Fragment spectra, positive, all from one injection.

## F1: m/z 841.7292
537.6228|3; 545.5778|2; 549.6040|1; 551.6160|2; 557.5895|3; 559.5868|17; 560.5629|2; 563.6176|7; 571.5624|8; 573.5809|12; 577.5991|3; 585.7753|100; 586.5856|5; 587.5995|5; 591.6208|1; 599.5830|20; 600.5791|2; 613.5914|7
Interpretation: Composition C52H98NaO6+; not identified further. This scan alone may not settle the call. Some main peaks are unassigned, so the spectrum may be mixed. RT = 1683 s

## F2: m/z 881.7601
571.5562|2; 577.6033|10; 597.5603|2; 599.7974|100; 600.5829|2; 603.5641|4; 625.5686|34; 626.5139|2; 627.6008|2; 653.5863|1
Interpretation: Composition C55H102NaO6+; not identified further. This scan alone may not settle the call. Some main peaks are unassigned, so the spectrum may be mixed. RT = 1692 s

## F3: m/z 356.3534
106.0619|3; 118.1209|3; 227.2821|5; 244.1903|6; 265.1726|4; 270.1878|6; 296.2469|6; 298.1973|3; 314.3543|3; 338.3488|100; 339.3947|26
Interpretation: Best ion formula, uncertain: C22H46NO2+. Some main peaks are unassigned, so the spectrum may be mixed. RT = 1698 s

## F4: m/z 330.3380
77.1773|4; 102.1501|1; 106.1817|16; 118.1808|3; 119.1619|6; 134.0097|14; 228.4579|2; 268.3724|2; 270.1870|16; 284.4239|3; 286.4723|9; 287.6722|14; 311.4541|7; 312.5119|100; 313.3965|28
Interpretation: Composition C20H44NO2+; not identified further. Some main peaks are unassigned, so the spectrum may be mixed. RT = 1679 s

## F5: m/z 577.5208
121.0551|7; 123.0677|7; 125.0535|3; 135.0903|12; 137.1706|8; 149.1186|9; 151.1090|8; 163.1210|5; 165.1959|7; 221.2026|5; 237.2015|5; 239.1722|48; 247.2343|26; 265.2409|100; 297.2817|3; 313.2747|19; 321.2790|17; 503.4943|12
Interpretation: Best ion formula, uncertain: C37H69O4+. This scan alone may not settle the call. Some main peaks are unassigned, so the spectrum may be mixed. RT = 1696 s

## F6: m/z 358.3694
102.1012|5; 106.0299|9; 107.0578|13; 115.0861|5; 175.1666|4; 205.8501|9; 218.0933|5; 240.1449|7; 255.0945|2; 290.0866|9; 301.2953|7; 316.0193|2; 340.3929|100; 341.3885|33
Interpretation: Best ion formula, uncertain: C22H48NO2+. RT = 1681 s

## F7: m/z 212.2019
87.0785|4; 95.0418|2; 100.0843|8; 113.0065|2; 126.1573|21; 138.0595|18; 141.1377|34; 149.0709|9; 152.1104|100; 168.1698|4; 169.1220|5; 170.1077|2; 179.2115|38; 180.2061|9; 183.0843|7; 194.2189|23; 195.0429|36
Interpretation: Best ion formula, uncertain: C13H26NO+. Some main peaks are unassigned, so the spectrum may be mixed. RT = 1689 s

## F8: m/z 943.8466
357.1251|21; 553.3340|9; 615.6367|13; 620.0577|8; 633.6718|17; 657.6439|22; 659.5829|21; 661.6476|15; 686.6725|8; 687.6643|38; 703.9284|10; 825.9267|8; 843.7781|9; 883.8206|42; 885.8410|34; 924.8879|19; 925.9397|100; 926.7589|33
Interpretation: Best ion formula, uncertain: C59H111N2O6+. Another ion of the same compound would help confirm this. RT = 1695 s

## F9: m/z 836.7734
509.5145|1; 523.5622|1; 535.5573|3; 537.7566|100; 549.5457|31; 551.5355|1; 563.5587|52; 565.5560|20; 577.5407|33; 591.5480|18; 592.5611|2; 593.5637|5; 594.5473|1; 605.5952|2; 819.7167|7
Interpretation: Best ion formula, uncertain: C52H102NO6+. RT = 1676 s

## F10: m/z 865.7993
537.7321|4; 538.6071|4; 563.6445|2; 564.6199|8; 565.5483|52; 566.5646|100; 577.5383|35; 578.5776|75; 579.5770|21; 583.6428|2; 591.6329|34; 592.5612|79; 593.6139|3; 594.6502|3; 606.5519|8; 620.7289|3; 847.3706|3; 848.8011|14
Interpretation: Best ion formula, uncertain: C53H105N2O6+. This scan alone may not settle the call. RT = 1699 s

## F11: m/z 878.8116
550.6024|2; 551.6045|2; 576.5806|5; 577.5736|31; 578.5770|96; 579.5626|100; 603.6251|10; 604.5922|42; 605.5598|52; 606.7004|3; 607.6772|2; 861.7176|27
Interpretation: Best ion formula, uncertain: C55H106NO6+. The selected precursor is its M+2 isotope peak. RT = 1693 s

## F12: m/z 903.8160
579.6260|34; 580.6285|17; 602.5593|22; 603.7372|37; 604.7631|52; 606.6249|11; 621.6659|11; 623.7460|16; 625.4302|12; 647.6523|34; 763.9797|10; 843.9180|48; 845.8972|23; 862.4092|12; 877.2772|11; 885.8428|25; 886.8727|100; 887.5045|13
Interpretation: Best ion formula, uncertain: C56H107N2O6+. Another ion of the same compound would help confirm this. RT = 1684 s

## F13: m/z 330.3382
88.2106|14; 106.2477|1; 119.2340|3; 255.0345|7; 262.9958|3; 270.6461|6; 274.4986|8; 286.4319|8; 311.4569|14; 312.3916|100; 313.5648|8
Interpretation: Best ion formula, uncertain: C20H44NO2+. This scan alone may not settle the call. Some main peaks are unassigned, so the spectrum may be mixed. RT = 1688 s

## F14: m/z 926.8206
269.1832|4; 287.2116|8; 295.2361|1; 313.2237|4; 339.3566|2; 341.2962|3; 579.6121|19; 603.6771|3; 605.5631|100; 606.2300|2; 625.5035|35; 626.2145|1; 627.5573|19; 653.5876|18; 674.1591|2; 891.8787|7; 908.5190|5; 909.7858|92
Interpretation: Best ion formula, uncertain: C59H108NO6+. RT = 1691 s

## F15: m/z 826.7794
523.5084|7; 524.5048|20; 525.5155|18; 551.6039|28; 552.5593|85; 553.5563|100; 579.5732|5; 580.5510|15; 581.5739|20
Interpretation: Best ion formula, uncertain: C51H102NO6+. The selected precursor is its M+2 isotope peak. RT = 1698 s

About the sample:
Organism: Homo sapiens
Mass spectrometer: LTQ Orbitrap Velos
Treatment: viral protein NSP12 plasmid
Time: 48 h
Strain: HEK293T
Material: cells
Study: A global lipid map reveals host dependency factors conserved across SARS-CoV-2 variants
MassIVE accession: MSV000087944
